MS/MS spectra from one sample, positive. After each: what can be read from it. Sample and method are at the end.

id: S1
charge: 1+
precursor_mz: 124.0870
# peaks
54.0346:3 (C3H4N+)
56.0502:1 (C3H6N+)
68.0501:1
81.0452:21 (C4H5N2+)
82.0485:1
82.0531:7
82.0658:1 (C5H8N+)
83.0609:17 (C4H7N2+)
84.0449:27
95.0607:1 (C5H7N2+)
107.0606:3 (C6H7N2+)
124.0870:100 (precursor)
Composition C6H10N3+; not identified further. Confidence 0.96. It comes off at 7.6 min.

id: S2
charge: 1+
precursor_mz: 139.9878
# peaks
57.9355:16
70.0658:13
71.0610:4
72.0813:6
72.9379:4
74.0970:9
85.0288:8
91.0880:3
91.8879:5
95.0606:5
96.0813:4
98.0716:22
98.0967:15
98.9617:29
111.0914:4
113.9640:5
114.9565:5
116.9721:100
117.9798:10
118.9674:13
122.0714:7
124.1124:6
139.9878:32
Reads as inorganic or metal-containing ion. This scan alone may not settle the call. Confidence 0.78. It comes off at 7.5 min.

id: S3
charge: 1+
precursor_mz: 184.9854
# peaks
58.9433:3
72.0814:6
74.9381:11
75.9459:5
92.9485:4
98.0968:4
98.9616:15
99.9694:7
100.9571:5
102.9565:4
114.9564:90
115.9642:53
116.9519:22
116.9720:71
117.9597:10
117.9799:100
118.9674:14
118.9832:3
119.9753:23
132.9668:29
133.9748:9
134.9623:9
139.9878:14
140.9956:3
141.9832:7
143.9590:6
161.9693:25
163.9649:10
Reads as inorganic or metal-containing ion. This scan alone may not settle the call. Confidence 0.78. It comes off at 7.5 min.

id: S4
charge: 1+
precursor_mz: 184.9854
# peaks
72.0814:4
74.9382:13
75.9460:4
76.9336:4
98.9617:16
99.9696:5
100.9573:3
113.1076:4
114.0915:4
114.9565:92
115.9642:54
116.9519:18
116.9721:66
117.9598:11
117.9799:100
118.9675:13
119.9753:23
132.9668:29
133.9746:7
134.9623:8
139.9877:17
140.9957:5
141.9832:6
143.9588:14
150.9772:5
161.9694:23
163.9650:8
Reads as inorganic or metal-containing ion. This scan alone may not settle the call. Confidence 0.78. It comes off at 7.7 min.

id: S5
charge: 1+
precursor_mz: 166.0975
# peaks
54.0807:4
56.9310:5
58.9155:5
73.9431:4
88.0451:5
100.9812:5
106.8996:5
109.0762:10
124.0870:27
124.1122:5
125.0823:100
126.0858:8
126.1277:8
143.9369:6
Composition C8H12N3O+; not identified further. This scan alone may not settle the call. It comes off at 7.7 min.

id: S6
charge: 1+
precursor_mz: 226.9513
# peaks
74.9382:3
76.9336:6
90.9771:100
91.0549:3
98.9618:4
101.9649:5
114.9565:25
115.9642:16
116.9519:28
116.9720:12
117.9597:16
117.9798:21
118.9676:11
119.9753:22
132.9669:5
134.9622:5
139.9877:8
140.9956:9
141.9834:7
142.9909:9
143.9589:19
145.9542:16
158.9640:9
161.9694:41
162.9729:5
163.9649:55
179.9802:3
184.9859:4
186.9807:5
Reads as inorganic or metal-containing ion. Confidence 0.80. It comes off at 7.4 min.

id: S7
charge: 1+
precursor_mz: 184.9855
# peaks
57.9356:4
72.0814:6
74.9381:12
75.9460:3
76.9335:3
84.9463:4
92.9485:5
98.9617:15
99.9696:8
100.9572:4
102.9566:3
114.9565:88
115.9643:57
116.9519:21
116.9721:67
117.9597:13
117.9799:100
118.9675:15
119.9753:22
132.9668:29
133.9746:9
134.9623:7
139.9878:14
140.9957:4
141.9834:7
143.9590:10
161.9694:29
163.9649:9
Reads as inorganic or metal-containing ion. This scan alone may not settle the call. Confidence 0.78. It comes off at 7.4 min.

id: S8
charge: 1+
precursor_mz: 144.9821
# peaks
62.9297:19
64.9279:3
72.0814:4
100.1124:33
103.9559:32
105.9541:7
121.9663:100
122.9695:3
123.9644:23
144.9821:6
Reads as inorganic or metal-containing ion. Confidence 0.80. It comes off at 7.4 min.

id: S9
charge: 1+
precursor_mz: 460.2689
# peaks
112.9650:5
119.0856:100 (C9H11+)
120.0891:9
133.0323:6
135.0804:22 (C9H11O+)
188.2050:7
214.9293:6
215.1680:7
216.9881:6
291.1142:11
347.1767:11
348.1797:10
382.4422:6
Ion formula probably C26H38NO6+. This scan alone may not settle the call. Confidence 0.70. It comes off at 7.5 min.

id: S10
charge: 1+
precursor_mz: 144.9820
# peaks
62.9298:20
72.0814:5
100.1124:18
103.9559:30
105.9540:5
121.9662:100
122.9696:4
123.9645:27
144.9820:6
Reads as inorganic or metal-containing ion. Confidence 0.80. It comes off at 7.7 min.

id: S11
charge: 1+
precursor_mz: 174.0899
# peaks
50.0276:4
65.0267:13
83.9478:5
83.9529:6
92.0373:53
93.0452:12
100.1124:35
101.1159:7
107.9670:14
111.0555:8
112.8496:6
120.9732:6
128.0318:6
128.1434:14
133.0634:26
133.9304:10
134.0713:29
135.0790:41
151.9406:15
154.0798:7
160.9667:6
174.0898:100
Low-mass fragments fit 134.0713 C7H8N3+. No formula scored well. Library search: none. It comes off at 7.5 min.

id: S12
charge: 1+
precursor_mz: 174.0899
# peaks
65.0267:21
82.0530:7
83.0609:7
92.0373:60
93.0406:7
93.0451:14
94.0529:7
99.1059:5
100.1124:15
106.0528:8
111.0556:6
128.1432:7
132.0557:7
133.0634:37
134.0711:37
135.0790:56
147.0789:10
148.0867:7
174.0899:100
Precursor loses HCN to 147.0789. Low-mass fragments fit 134.0711 C7H8N3+, 132.0557 C7H6N3+. No formula scored well. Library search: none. It comes off at 7.7 min.

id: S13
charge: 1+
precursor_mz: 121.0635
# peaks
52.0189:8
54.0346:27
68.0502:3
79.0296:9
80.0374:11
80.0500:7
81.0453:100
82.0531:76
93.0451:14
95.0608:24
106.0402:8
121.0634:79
Low-mass fragments fit 106.0402 C5H4N3+, 93.0451 C5H5N2+, 81.0453 C4H5N2+, 80.0500 C5H6N+, 79.0296 C4H3N2+. No formula scored well. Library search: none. It comes off at 7.8 min.

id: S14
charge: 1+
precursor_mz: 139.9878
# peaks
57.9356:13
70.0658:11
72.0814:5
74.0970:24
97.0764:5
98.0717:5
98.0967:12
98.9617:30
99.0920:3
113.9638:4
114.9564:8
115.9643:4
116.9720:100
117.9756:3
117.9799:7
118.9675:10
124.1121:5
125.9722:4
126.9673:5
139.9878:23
Reads as nickel adduct ion (NiC4H6N2+). Confidence 0.60. It comes off at 7.3 min.

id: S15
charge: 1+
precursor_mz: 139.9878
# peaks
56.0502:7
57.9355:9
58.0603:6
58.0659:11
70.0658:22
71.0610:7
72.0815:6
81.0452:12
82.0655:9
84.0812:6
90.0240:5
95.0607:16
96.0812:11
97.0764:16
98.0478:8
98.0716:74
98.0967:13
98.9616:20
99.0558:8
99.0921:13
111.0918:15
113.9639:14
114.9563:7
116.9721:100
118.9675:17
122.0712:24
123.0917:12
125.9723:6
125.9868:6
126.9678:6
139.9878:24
Reads as inorganic or metal-containing ion. This scan alone may not settle the call. Confidence 0.78. It comes off at 7.8 min.

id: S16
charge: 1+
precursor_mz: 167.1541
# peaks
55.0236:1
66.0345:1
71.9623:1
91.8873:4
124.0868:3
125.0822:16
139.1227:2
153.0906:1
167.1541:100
Ion formula probably C10H19N2+. This scan alone may not settle the call. It comes off at 7.7 min.

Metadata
Sample origin: Homo sapiens
Acquired on: Q Exactive
Study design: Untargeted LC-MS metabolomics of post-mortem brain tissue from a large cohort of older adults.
Material: brain tissue
Dataset: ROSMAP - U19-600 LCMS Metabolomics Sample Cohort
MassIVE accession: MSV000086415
